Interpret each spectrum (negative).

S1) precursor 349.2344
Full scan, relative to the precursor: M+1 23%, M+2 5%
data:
  349.234: 17  # C19H34NaO4- (precursor)
  267.265: 2
  267.232: 100  # C17H31O2-
  267.207: 2
  259.995: 1
  201.216: 1
Assignment: Tentative composition C19H34NaO4-. Another ion of the same compound would help confirm this. Observed at 125 s. Energy setting: 30.

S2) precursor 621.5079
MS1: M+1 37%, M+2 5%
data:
  338.074: 2
  292.783: 2
  267.232: 100  # C17H31O2-
Assignment: Tentative composition C38H69O6-. Observed at 126 s. Energy setting: 30.
Possible structures for C38H70O6 [M-H]- (probability): CCCCCCCCCCCCC(O)C1CCC(C(O)CCCCCCC(O)CCCCCC2CC(=O)C(CC(C)=O)C2)O1 (7%); other (93%)

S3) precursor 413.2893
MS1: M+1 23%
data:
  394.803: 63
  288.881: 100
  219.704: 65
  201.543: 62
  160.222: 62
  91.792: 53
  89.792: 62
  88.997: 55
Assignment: Tentative composition C23H41O6-. Much of the strong signal is not assigned to this ion. Observed at 128 s. Energy setting: 30.

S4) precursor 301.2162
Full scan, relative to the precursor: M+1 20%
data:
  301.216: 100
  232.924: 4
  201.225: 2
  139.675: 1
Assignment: Ion formula C20H29O2-; adduct and structure open. A better scan would help confirm this. Observed at 129 s. Energy setting: 30.

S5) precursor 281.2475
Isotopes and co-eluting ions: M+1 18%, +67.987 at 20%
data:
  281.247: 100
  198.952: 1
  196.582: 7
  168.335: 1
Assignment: Tentative composition C18H33O2-. A better scan would help confirm this. Observed at 130 s. Energy setting: 30.

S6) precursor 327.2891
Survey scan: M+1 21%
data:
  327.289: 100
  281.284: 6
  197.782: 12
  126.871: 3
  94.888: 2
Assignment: Ion formula C20H39O3-; adduct and structure open. Observed at 131 s. Energy setting: 30.

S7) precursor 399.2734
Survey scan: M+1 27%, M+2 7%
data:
  324.407: 5
  316.873: 6
  203.065: 6
  163.299: 5
  117.035: 100  # C8H5O-
Assignment: Tentatively the lipid MG 18:2 (C21H38O4, [M+HCOO]-). A better scan would help confirm this. Observed at 131 s. Energy setting: 30.

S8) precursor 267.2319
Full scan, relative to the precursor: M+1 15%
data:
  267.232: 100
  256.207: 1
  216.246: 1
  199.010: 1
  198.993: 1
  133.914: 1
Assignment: Tentative composition C17H31O2-. Observed at 131 s. Energy setting: 30.

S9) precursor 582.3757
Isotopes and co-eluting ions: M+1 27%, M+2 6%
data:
  508.425: 1
  508.339: 49  # C25H51NO7P-
  283.263: 100  # C18H35O2-
  224.068: 9  # C7H15NO5P-
  78.957: 1
Assignment: Likely the lipid LPC 18:0 (C26H54NO7P, [M+CH3COO]-). Observed at 132 s. Energy setting: 30.

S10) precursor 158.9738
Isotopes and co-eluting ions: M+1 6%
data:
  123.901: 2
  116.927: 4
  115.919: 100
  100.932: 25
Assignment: Likely inorganic or metal-containing ion. Observed at 132 s. Energy setting: 30.

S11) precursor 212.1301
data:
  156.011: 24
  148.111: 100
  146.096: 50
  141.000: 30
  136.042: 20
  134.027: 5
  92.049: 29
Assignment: Unknown. The spectrum may be mixed. Observed at 132 s. Energy setting: 30.

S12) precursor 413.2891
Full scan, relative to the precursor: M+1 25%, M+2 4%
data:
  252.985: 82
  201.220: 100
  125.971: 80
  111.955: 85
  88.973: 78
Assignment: Tentative composition C23H41O6-. Much of the strong signal is not assigned to this ion. Observed at 133 s. Energy setting: 30.

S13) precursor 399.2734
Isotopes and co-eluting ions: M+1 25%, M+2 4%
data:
  297.116: 4
  240.813: 5
  207.259: 4
  147.104: 5
  117.035: 100  # C8H5O-
Assignment: Tentatively the lipid MG 18:2 (C21H38O4, [M+HCOO]-). A better scan would help confirm this. Observed at 133 s. Energy setting: 30.

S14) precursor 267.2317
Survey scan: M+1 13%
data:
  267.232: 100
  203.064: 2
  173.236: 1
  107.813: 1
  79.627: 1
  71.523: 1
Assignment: Tentative composition C17H31O2-. A better scan would help confirm this. Observed at 134 s. Energy setting: 30.

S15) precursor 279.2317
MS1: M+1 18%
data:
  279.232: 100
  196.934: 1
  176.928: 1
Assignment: Tentative composition C18H31O2-. A better scan would help confirm this. Observed at 135 s. Energy setting: 30.

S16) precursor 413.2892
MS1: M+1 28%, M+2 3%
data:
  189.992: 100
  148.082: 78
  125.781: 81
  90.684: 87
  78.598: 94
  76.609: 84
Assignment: Tentative composition C23H41O6-. A better scan would help confirm this. Much of the strong signal is not assigned to this ion. Observed at 135 s. Energy setting: 30.

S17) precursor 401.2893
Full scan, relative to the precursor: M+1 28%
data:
  305.248: 100  # C20H33O2-
  279.233: 25
  215.075: 16
  203.055: 19  # C8H11O6-
  200.172: 17
  158.997: 15
Assignment: Tentative composition C22H41O6-. Observed at 136 s. Energy setting: 30.

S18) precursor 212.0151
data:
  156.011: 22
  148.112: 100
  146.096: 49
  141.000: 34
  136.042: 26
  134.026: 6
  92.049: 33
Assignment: No annotation. The spectrum may be mixed. Observed at 136 s. Energy setting: 30.

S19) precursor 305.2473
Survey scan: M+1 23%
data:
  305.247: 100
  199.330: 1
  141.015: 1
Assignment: Ion formula C20H33O2-; adduct and structure open. A better scan would help confirm this. Observed at 136 s. Energy setting: 30.

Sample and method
Source: Homo sapiens
Mass spectrometer: Thermo Q Exactive Plus Orbitrap
Preparation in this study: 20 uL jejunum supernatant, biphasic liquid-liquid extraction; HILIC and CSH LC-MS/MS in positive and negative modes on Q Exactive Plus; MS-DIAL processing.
This injection: time: time point 15; method: CSH, negative mode; material: jejunum lumen supernatant; factor: Time point 15
Title: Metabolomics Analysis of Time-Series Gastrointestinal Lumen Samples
